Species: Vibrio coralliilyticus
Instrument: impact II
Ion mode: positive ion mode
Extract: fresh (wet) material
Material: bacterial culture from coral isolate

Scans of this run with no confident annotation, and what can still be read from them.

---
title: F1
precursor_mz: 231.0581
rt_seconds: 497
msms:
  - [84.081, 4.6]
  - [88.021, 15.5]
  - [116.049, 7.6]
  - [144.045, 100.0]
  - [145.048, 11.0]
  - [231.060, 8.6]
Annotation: [M+H]+ of C12H10N2OS; best candidate, uncertain: 3-(4,5-dihydro-1,3-thiazole-2-carbonyl)-1H-indole, O=C(C1=NCCS1)c1c[nH]c2ccccc12. (p = 0.56).
Peak assignments: 88.021 C3H6NS+ (C9H5NO lost); 116.049 C8H6N+ (C4H5NOS lost); 144.045 C9H6NO+ (C3H5NS lost); 231.060 C12H11N2OS+ precursor
Candidates for C12H10N2OS [M+H]+, with the chance of each: 3-(4,5-dihydro-1,3-thiazole-2-carbonyl)-1H-indole, O=C(C1=NCCS1)c1c[nH]c2ccccc12, p=0.56; something else, p=0.44

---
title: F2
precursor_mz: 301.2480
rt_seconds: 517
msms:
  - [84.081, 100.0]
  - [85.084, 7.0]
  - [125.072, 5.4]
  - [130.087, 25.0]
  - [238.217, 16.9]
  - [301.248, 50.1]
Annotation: [M+H]+ of C16H32N2O3; best candidate, uncertain: Lys-C10:0, CCCCCCCCCC(=O)NC(CCCCN)C(=O)O. (p = 0.50).
Peak assignments: 84.081 C5H10N+; 125.072 C6H9N2O+ (C10H24O2 lost); 130.087 C6H12NO2+ (C10H21NO lost); 238.217 C15H28NO+ (CH5NO2 lost); 301.248 C16H33N2O3+ precursor
Candidates for C16H32N2O3 [M+H]+, with the chance of each: Lys-C10:0, CCCCCCCCCC(=O)NC(CCCCN)C(=O)O, p=0.50; C10:0 N-Acyl Lysine, CCCCCCCCCC(=O)NCCCCC(N)C(=O)O, p=0.04; something else, p=0.46

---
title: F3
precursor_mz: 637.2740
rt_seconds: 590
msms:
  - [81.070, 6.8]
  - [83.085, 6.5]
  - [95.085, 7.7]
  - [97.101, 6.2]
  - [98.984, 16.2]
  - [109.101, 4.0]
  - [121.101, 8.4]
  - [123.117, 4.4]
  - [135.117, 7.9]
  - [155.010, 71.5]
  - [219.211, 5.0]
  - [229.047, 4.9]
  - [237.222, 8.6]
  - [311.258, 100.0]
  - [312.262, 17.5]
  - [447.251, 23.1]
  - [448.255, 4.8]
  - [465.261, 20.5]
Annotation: Small ions: 135.117 C10H15+, 121.101 C9H13+, 97.101 C7H13+, 95.085 C7H11+, 83.085 C6H11+, 81.070 C6H9+. No confident formula. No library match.

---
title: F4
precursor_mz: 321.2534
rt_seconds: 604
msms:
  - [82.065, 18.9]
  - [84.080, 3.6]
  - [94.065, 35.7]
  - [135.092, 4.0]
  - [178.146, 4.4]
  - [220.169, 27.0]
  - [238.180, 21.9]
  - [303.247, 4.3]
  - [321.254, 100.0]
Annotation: Tentative composition C19H33N2O2+. (p = 0.82).
Peak assignments: 82.065 C5H8N+; 84.080 C5H10N+; 94.065 C6H8N+; 135.092 C8H11N2+ (C11H22O2 lost); 178.146 C11H18N2+•; 220.169 C14H22NO+ (C5H11NO lost); 238.180 C14H24NO2+ (C5H9N lost); 321.254 C19H33N2O2+ precursor

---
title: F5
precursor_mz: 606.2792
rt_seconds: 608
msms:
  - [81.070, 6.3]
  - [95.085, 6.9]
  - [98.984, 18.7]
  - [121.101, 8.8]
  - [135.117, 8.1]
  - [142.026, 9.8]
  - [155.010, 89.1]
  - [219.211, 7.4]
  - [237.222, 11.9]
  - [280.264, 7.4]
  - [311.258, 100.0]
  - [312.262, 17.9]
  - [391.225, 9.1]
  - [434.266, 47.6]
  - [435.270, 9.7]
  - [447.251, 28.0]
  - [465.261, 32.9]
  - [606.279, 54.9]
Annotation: Losses from the precursor: C2H8NO4P to 465.261. Small ions: 135.117 C10H15+, 121.101 C9H13+, 95.085 C7H11+, 81.070 C6H9+. No confident formula. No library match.

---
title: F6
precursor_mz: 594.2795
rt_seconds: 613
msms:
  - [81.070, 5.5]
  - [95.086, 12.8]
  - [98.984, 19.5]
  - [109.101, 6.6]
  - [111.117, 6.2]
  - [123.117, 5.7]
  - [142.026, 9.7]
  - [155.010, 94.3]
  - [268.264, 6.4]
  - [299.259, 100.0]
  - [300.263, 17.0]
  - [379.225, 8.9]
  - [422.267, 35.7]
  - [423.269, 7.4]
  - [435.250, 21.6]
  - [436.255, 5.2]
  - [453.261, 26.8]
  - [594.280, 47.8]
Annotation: Losses from the precursor: C2H8NO4P to 453.261. Small ions: 123.117 C9H15+, 111.117 C8H15+, 109.101 C8H13+, 95.086 C7H11+, 81.070 C6H9+. No confident formula. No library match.

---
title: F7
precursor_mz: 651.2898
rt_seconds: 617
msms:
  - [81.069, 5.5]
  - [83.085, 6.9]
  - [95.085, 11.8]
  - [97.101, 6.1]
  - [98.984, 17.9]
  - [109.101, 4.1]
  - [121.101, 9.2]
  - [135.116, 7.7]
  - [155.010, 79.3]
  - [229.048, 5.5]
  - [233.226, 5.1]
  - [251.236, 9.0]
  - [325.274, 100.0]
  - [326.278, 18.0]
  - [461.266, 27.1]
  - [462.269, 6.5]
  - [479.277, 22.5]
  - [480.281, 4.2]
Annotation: Likely formula C26H52O14P2 ([M+H]+, ion C26H53O14P2+). (p = 0.82).
Peak assignments: 81.069 C6H9+; 83.085 C6H11+; 95.085 C7H11+; 97.101 C7H13+; 98.984 H4O4P+; 109.101 C8H13+; 121.101 C9H13+; 135.116 C10H15+; 155.010 C3H8O5P+; 233.226 C17H29+; 251.236 C17H31O+; 325.274 C20H37O3+; 461.266 C23H42O7P+ (C3H11O7P lost); 479.277 C23H44O8P+ (C3H9O6P lost)
Candidates for C26H52O14P2 [M+H]+, with the chance of each: CCCCCCCC=CCCCCCCCC(=O)OCC(O)COP(=O)(O)OCC(O)COP(=O)(O)OCC(O)CO (in silico), p=0.19; something else, p=0.81

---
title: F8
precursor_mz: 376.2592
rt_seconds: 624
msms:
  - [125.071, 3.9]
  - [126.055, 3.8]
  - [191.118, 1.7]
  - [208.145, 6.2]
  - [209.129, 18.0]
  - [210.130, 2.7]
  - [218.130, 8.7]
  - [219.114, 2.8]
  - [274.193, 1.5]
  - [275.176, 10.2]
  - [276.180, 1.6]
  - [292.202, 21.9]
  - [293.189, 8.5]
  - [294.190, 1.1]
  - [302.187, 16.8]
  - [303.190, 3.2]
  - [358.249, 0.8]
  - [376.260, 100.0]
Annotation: Likely CC(C)(C)C(=O)Nc1cc(NC(=O)C(C)(C)C)cc(NC(=O)C(C)(C)C)c1 (C21H33N3O3, [M+H]+). (p = 0.71).
Peak assignments: 125.071 C6H9N2O+; 126.055 C6H8NO2+; 191.118 C11H15N2O+ (C10H19NO2 lost); 208.145 C11H18N3O+ (C10H16O2 lost); 209.129 C11H17N2O2+ (C10H17NO lost); 218.130 C12H16N3O+ (C9H18O2 lost); 219.114 C12H15N2O2+ (C9H19NO lost); 275.176 C16H23N2O2+ (C5H11NO lost); 292.202 C16H26N3O2+ (C5H8O lost); 302.187 C17H24N3O2+ (C4H10O lost); 376.260 C21H34N3O3+ precursor
Candidates for C21H33N3O3 [M+H]+, with the chance of each: CC(C)(C)C(=O)Nc1cc(NC(=O)C(C)(C)C)cc(NC(=O)C(C)(C)C)c1, p=0.71; something else, p=0.29

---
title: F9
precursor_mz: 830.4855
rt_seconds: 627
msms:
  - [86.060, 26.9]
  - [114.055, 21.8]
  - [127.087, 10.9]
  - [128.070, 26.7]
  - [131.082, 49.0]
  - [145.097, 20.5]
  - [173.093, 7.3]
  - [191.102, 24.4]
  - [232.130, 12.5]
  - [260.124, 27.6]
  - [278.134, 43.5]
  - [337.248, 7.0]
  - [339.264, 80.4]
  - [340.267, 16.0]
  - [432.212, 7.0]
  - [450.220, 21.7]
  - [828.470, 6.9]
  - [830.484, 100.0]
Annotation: [M+H]+ of C38H67N7O13; probably Amphibactin S, CCCCCCC=CCCCCCC(=O)NC(CCCN(O)C(C)=O)C(=O)NC(CCCN(O)C(C)=O)C(=O)NC(CO)C(=O)NC(CCCN(O)C(C)=O)C(=O)O or a near isomer. (p = 0.78).
Peak assignments: 86.060 C4H8NO+; 114.055 C5H8NO2+; 127.087 C6H11N2O+; 128.070 C6H10NO2+; 131.082 C5H11N2O2+; 145.097 C6H13N2O2+; 173.093 C7H13N2O3+; 191.102 C7H15N2O4+; 337.248 C19H33N2O3+; 339.264 C19H35N2O3+; 830.484 C38H68N7O13+ precursor
Candidates for C38H67N7O13 [M+H]+, with the chance of each: Amphibactin S, CCCCCCC=CCCCCCC(=O)NC(CCCN(O)C(C)=O)C(=O)NC(CCCN(O)C(C)=O)C(=O)NC(CO)C(=O)NC(CCCN(O)C(C)=O)C(=O)O, p=0.78; something else, p=0.22

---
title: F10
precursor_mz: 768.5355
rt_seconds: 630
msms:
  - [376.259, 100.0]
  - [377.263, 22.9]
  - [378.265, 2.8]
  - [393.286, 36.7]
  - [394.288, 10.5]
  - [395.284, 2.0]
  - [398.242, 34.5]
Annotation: Tentative composition C42H70N7O6+. This ion alone may not settle the call. (p = 0.56).
Peak assignments: 376.259 C21H34N3O3+; 393.286 C21H37N4O3+

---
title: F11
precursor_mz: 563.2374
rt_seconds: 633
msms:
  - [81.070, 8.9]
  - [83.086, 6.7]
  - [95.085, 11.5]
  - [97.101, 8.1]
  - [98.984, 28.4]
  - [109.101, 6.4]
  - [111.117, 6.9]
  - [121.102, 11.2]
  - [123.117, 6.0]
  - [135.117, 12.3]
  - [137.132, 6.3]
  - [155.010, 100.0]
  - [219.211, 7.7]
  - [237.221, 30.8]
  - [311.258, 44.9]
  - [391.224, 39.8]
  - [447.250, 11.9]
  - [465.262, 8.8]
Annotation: Small ions: 137.132 C10H17+, 135.117 C10H15+, 123.117 C9H15+, 121.102 C9H13+, 111.117 C8H15+, 109.101 C8H13+, 97.101 C7H13+, 83.086 C6H11+, 81.070 C6H9+. No confident formula. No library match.

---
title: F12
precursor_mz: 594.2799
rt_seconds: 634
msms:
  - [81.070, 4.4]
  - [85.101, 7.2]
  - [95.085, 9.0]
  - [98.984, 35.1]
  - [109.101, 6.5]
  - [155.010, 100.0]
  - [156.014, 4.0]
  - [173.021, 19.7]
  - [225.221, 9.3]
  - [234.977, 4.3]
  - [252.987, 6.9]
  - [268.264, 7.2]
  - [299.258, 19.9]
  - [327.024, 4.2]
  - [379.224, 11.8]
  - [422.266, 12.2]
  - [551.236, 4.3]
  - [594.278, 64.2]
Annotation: Small ions: 95.085 C7H11+, 85.101 C6H13+. No confident formula. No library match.

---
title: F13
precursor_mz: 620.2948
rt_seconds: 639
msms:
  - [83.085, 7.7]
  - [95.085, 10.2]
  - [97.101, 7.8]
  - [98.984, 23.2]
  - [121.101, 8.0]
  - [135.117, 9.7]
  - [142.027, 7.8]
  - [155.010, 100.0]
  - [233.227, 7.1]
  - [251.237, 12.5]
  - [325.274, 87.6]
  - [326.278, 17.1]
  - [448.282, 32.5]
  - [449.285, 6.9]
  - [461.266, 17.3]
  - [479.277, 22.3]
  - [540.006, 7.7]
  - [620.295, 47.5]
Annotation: Losses from the precursor: C2H8NO4P to 479.277. Small ions: 135.117 C10H15+, 121.101 C9H13+, 97.101 C7H13+, 95.085 C7H11+, 83.085 C6H11+. No confident formula. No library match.

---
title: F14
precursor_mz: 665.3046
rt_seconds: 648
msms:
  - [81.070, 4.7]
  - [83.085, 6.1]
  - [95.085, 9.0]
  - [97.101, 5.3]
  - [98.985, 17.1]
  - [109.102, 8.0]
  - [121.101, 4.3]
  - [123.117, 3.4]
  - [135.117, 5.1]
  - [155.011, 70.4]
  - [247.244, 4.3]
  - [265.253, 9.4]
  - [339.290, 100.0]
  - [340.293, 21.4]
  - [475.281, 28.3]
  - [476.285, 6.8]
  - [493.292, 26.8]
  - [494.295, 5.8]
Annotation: Small ions: 135.117 C10H15+, 109.102 C8H13+, 97.101 C7H13+, 95.085 C7H11+, 83.085 C6H11+. No confident formula. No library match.

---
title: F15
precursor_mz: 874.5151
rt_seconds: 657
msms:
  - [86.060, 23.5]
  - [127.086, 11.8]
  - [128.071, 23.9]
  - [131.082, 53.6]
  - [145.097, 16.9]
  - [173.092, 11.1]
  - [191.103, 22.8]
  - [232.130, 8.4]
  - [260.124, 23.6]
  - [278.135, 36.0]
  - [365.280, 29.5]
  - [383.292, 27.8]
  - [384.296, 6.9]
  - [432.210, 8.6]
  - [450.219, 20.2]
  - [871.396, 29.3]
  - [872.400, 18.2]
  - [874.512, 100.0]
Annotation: Tentative composition C40H72N7O14+. (p = 0.59).
Peak assignments: 86.060 C4H8NO+; 127.086 C6H11N2O+; 128.071 C6H10NO2+; 131.082 C5H11N2O2+; 145.097 C6H13N2O2+; 173.092 C7H13N2O3+; 365.280 C21H37N2O3+; 874.512 C40H72N7O14+ precursor
Candidates for C40H71N7O14 [M+H]+, with the chance of each: CCCCCCC=CCCCCCC(O)CC(=O)NC(CCCN(O)C(C)=O)C(=O)NC(CCCN(O)C(C)=O)C(=O)NC(CO)C(=O)NC(CCCN(O)C(C)=O)C(=O)O (in silico), p=0.12; something else, p=0.88

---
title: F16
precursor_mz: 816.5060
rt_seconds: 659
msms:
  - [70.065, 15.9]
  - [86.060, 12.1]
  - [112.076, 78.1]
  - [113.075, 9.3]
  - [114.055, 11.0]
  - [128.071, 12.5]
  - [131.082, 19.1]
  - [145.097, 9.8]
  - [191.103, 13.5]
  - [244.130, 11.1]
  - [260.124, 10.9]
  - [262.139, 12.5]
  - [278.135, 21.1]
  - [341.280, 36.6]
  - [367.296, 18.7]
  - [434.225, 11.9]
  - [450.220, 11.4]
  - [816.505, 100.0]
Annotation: Likely formula C38H69N7O12 ([M+H]+, ion C38H70N7O12+). (p = 0.88).
Peak assignments: 70.065 C4H8N+; 86.060 C4H8NO+; 112.076 C6H10NO+; 114.055 C5H8NO2+; 128.071 C6H10NO2+; 131.082 C5H11N2O2+; 145.097 C6H13N2O2+; 341.280 C19H37N2O3+; 367.296 C21H39N2O3+; 450.220 C17H32N5O9+; 816.505 C38H70N7O12+ precursor

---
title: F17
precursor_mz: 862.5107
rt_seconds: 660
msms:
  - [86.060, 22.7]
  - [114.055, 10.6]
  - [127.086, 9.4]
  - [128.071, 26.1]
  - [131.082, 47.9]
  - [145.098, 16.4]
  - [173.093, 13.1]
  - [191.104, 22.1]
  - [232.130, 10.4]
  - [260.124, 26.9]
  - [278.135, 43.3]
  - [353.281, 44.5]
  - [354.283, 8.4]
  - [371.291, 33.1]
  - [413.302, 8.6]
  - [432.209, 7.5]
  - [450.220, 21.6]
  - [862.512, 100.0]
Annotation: Tentative composition C39H72N7O14+. (p = 0.82).
Peak assignments: 86.060 C4H8NO+; 114.055 C5H8NO2+; 127.086 C6H11N2O+; 128.071 C6H10NO2+; 131.082 C5H11N2O2+; 145.098 C6H13N2O2+; 173.093 C7H13N2O3+; 353.281 C20H37N2O3+; 862.512 C39H72N7O14+ precursor

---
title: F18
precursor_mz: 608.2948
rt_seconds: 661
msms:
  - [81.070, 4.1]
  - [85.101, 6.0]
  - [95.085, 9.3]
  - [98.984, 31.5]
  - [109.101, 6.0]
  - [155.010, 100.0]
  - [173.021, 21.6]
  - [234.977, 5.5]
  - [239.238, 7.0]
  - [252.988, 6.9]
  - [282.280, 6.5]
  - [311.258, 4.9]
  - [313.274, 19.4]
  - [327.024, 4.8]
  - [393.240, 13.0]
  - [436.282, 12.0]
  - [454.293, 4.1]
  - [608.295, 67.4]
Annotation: Small ions: 109.101 C8H13+, 95.085 C7H11+, 85.101 C6H13+. No confident formula. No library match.

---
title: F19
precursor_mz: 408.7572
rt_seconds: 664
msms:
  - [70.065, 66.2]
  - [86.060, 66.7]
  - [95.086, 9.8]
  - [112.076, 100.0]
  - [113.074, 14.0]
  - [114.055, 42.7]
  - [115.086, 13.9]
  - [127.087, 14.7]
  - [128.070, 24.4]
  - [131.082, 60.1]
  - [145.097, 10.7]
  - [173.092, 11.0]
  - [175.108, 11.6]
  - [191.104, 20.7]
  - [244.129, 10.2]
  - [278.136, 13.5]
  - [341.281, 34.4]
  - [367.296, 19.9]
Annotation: Small ions: 115.086 C5H11N2O+, 114.055 C5H8NO2+, 95.086 C7H11+, 86.060 C4H8NO+, 70.065 C4H8N+. No confident formula. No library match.

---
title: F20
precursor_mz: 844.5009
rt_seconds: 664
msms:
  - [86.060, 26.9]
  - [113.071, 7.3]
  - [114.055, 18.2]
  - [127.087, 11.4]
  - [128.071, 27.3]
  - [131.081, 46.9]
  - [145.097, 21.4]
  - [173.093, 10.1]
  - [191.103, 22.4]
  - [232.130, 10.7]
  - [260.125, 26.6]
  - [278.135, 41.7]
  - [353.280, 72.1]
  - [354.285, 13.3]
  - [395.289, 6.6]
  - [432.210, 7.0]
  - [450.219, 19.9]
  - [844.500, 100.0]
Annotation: Likely formula C39H69N7O13 ([M+H]+, ion C39H70N7O13+). (p = 0.87).
Peak assignments: 86.060 C4H8NO+; 113.071 C5H9N2O+; 114.055 C5H8NO2+; 127.087 C6H11N2O+; 128.071 C6H10NO2+; 131.081 C5H11N2O2+; 145.097 C6H13N2O2+; 173.093 C7H13N2O3+; 353.280 C20H37N2O3+; 844.500 C39H70N7O13+ precursor
Candidates for C39H69N7O13 [M+H]+, with the chance of each: CCCCCC=CCCCCCCCC(=O)NC(CCCN(O)C(C)=O)C(=O)NC(CCCN(O)C(C)=O)C(=O)NC(CO)C(=O)NC(CCCN(O)C(C)=O)C(=O)O (in silico), p=0.17; something else, p=0.83

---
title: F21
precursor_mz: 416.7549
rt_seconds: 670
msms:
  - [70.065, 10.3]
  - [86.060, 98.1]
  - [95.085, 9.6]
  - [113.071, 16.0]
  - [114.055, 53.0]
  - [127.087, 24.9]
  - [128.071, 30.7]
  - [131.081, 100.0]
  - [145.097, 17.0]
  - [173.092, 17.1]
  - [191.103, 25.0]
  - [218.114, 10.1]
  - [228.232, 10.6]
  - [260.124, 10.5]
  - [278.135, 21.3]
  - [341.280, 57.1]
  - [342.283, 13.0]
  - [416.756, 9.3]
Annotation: Small ions: 114.055 C5H8NO2+, 113.071 C5H9N2O+, 95.085 C7H11+, 86.060 C4H8NO+, 70.065 C4H8N+. No confident formula. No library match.

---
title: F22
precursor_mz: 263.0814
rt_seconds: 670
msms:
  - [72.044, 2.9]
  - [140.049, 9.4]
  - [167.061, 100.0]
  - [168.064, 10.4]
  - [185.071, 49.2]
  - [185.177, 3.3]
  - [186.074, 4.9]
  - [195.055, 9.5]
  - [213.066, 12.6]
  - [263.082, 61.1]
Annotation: [M+H]+ of C16H10N2O2; best candidate, uncertain: furan-2-yl(9H-pyrido[3,4-b]indol-1-yl)methanone, O=C(c1ccco1)c1nccc2c1[nH]c1ccccc12. (p = 0.66).
Peak assignments: 140.049 C10H6N+ (C6H5NO2 lost); 167.061 C11H7N2+ (C5H4O2 lost); 195.055 C12H7N2O+ (C4H4O lost); 213.066 C12H9N2O2+ (C4H2 lost); 263.082 C16H11N2O2+ precursor
Candidates for C16H10N2O2 [M+H]+, with the chance of each: furan-2-yl(9H-pyrido[3,4-b]indol-1-yl)methanone, O=C(c1ccco1)c1nccc2c1[nH]c1ccccc12, p=0.66; furan-2-yl(pyrrolo[1,2-a]quinoxalin-4-yl)methanone, O=C(c1ccco1)c1nc2ccccc2n2cccc12, p=0.03; something else, p=0.31

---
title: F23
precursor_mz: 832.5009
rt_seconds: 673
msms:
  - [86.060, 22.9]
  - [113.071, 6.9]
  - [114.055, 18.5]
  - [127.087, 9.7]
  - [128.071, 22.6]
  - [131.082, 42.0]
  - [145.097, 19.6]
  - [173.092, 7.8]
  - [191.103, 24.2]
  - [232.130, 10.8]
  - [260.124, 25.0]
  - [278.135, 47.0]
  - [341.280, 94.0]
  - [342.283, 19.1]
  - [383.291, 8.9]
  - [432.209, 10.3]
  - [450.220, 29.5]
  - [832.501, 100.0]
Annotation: [M+H]+ of C38H69N7O13; probably CCCCCCCCCCCCCC(=O)NC(CCCN(O)C(C)=O)C(=O)NC(CCCN(O)C(C)=O)C(=O)NC(CO)C(=O)NC(CCCN(O)C(C)=O)C(=O)O or a near isomer. (p = 0.76).
Peak assignments: 86.060 C4H8NO+; 113.071 C5H9N2O+; 114.055 C5H8NO2+; 127.087 C6H11N2O+; 128.071 C6H10NO2+; 131.082 C5H11N2O2+; 145.097 C6H13N2O2+; 173.092 C7H13N2O3+; 341.280 C19H37N2O3+; 832.501 C38H70N7O13+ precursor
Candidates for C38H69N7O13 [M+H]+, with the chance of each: CCCCCCCCCCCCCC(=O)NC(CCCN(O)C(C)=O)C(=O)NC(CCCN(O)C(C)=O)C(=O)NC(CO)C(=O)NC(CCCN(O)C(C)=O)C(=O)O, p=0.76; something else, p=0.24

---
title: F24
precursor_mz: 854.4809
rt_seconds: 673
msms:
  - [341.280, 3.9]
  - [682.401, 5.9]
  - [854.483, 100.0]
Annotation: [M+Na]+ of C38H69N7O13; a weak lead is CCCCCCCCCCCCCC(=O)NC(CCCN(O)C(C)=O)C(=O)NC(CCCN(O)C(C)=O)C(=O)NC(CO)C(=O)NC(CCCN(O)C(C)=O)C(=O)O or something close to it. Likely class: Carboxylic acids and derivatives. This ion alone may not settle the call. (p = 0.70)

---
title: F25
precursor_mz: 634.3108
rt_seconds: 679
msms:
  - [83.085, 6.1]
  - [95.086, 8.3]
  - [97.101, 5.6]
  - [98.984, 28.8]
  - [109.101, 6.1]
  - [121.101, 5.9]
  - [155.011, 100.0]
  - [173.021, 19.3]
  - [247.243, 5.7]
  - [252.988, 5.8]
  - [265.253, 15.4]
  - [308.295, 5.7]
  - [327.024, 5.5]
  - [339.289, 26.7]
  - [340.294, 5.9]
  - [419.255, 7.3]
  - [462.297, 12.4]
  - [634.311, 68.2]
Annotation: Small ions: 121.101 C9H13+, 109.101 C8H13+, 97.101 C7H13+, 95.086 C7H11+, 83.085 C6H11+. No confident formula. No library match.
